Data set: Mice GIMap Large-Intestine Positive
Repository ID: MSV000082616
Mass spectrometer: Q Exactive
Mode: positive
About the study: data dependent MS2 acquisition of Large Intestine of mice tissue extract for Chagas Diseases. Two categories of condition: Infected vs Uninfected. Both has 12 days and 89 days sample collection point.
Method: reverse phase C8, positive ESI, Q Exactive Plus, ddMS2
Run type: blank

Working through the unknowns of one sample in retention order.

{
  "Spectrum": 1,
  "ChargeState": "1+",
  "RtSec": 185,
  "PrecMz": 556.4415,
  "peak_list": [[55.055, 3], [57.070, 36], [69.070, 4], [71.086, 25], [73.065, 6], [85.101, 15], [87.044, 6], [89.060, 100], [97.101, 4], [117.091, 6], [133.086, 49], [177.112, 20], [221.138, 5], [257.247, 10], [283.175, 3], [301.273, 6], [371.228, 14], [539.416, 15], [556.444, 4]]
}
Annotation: [M+NH4]+ of C28H58O9; probably Octaethylene glycol monododecyl ether, CCCCCCCCCCCCOCCOCCOCCOCCOCCOCCOCCOCCO or a near isomer.
Assigned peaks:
- 57.070 C4H9+
- 71.086 C5H11+
- 73.065 C4H9O+
- 85.101 C6H13+
- 87.044 C4H7O2+
- 89.060 C4H9O2+
- 117.091 C6H13O2+
- 133.086 C6H13O3+
- 177.112 C8H17O4+
- 221.138 C10H21O5+
- 257.247 C16H33O2+
- 301.273 C18H37O3+
- 371.228 C16H35O9+ (C12H27N lost)
- 539.416 C28H59O9+ (NH3 lost)
- 556.444 C28H62NO9+ (precursor)
Chance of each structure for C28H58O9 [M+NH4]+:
- Octaethylene glycol monododecyl ether, CCCCCCCCCCCCOCCOCCOCCOCCOCCOCCOCCOCCO 0.73
- other 0.27

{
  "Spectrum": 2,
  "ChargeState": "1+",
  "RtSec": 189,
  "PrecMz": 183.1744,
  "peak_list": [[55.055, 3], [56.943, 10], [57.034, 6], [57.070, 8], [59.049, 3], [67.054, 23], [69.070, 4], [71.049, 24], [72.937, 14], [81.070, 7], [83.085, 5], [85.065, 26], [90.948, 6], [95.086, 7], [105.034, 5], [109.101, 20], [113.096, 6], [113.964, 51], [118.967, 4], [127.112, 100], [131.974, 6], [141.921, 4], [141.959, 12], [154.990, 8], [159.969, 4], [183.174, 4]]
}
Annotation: Ion C12H23O+, likely [M+H]+ of C12H22O; structure open.
Assigned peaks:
- 57.034 C3H5O+ (C9H18 lost)
- 57.070 C4H9+ (C8H14O lost)
- 67.054 C5H7+ (C7H16O lost)
- 69.070 C5H9+ (C7H14O lost)
- 71.049 C4H7O+ (C8H16 lost)
- 81.070 C6H9+ (C6H14O lost)
- 83.085 C6H11+ (C6H12O lost)
- 85.065 C5H9O+ (C7H14 lost)
- 95.086 C7H11+ (C5H12O lost)
- 109.101 C8H13+ (C4H10O lost)
- 113.096 C7H13O+ (C5H10 lost)
- 127.112 C8H15O+ (C4H8 lost)
- 183.174 C12H23O+ (precursor)

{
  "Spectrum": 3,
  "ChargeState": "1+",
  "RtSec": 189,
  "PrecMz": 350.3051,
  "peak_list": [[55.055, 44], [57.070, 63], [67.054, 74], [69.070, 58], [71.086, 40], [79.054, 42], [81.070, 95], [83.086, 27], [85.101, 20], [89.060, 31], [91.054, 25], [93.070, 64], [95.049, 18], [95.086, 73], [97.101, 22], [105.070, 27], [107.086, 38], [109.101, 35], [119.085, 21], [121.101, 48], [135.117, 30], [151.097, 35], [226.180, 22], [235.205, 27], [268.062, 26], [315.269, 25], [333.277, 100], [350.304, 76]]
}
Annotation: The ion is C22H40NO2+.
Assigned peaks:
- 55.055 C4H7+
- 57.070 C4H9+
- 67.054 C5H7+
- 69.070 C5H9+
- 71.086 C5H11+
- 79.054 C6H7+
- 81.070 C6H9+
- 83.086 C6H11+
- 85.101 C6H13+
- 91.054 C7H7+
- 93.070 C7H9+
- 95.049 C6H7O+
- 95.086 C7H11+
- 97.101 C7H13+
- 105.070 C8H9+
- 107.086 C8H11+
- 109.101 C8H13+
- 119.085 C9H11+
- 121.101 C9H13+
- 135.117 C10H15+
- 226.180 C13H24NO2+ (C9H16 lost)
- 235.205 C16H27O+ (C6H13NO lost)
- 315.269 C22H35O+ (H2O + NH3 lost)
- 350.304 C22H40NO2+ (precursor)
